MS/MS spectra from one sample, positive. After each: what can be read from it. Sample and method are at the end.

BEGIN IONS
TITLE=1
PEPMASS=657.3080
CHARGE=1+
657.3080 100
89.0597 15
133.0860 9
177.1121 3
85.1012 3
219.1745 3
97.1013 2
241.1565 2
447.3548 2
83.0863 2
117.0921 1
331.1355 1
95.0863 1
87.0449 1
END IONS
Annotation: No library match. No confident formula. Low-mass fragments fit 97.1013 C7H13+, 95.0863 C7H11+, 89.0597 C4H9O2+, 87.0449 C4H7O2+, 85.1012 C6H13+, 83.0863 C6H11+. Often a marker: 89.0597 (polyethylene glycol unit); isomers are possible. tR 476 s.

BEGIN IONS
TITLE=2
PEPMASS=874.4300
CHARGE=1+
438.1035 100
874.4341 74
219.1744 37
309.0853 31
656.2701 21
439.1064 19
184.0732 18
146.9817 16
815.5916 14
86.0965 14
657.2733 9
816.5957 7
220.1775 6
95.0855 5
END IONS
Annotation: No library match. No confident formula. Low-mass fragments fit 95.0855 C7H11+, 86.0965 C5H12N+. tR 483 s.

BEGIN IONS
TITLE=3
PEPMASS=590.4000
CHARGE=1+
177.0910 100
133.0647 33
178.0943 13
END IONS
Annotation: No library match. Candidate ion formulas, none certain: C29H56N3O9+ 0.09. tR 484 s.

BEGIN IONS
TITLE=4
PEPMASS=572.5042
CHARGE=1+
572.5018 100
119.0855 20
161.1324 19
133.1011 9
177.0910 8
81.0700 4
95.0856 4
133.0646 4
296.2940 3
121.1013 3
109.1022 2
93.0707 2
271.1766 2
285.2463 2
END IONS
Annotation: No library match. Candidate ion formulas, none certain: C37H66NO3+ 0.80. If right, neutral C37H65NO3, [M+H]+. Under C37H66NO3+: fragment formulas: 296.2940 C19H38NO+, 177.0910 C11H13O2+, 161.1324 C12H17+, 133.1011 C10H13+, 133.0646 C9H9O+, 119.0855 C9H11+, 95.0856 C7H11+, 93.0707 C7H9+, 81.0700 C6H9+. tR 487 s.

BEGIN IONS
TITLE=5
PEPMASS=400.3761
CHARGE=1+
311.2937 100 C20H39O2+ loss of C4H11NO
400.3775 34 C24H50NO3+ (precursor)
312.2971 27
382.4046 9
116.1069 7 C6H14NO+
END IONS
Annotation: [M]+ of C24H50NO3; a weak lead is 2-hydroxyethyl-dimethyl-(2-octadecanoyloxyethyl)azanium, CCCCCCCCCCCCCCCCCC(=O)OCC[N+](C)(C)CCO or something close to it. Confidence 0.57. tR 487 s.
Possible structures for C24H50NO3 [M]+ (probability): 2-hydroxyethyl-dimethyl-(2-octadecanoyloxyethyl)azanium, CCCCCCCCCCCCCCCCCC(=O)OCC[N+](C)(C)CCO, p=57%; none of these, p=43%

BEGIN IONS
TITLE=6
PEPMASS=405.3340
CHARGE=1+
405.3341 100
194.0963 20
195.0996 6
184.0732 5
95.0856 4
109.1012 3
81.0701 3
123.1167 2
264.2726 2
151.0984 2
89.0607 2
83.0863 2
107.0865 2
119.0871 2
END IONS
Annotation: Composition C24H46NaO3+; not identified further. Another ion of the same compound would help confirm this. tR 493 s.

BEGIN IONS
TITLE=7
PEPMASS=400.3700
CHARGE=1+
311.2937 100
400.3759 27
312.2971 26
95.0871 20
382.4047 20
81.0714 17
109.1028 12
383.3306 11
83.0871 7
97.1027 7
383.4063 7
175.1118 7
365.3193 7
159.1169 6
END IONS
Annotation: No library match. No confident formula. Low-mass fragments fit 159.1169 C12H15+. tR 494 s.

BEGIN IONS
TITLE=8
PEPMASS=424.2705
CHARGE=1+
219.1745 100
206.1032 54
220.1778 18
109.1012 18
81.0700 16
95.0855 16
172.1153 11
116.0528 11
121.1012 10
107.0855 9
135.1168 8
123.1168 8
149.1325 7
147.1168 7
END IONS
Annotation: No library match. Candidate ion formulas, none certain: C23H38NO6+ 0.15. Low-mass fragments fit 149.1325 C11H17+, 147.1168 C11H15+, 109.1012 C8H13+, 107.0855 C8H11+, 95.0855 C7H11+, 81.0700 C6H9+. tR 496 s.

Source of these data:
Organisms in the study include: Homo sapiens, Propionibacterium acnes
MS platform: Q Exactive
Preparation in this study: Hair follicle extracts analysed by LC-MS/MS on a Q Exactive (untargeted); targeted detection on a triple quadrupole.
Dataset: hair follicles propimycin detection
